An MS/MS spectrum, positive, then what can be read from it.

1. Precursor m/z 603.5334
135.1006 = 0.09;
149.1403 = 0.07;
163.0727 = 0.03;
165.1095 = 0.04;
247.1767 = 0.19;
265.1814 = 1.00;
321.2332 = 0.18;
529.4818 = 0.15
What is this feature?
Ion formula C39H71O4+; adduct and structure open. This scan alone may not settle the call. RT = 17.1 min

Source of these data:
Source: Homo sapiens
Mass spectrometer: LTQ Velos ETD
This injection: method: LC-MS/MS lipidomics, positive mode; clinical group: undiagnosed disease network participant (proband or relative); material: blood plasma
Title: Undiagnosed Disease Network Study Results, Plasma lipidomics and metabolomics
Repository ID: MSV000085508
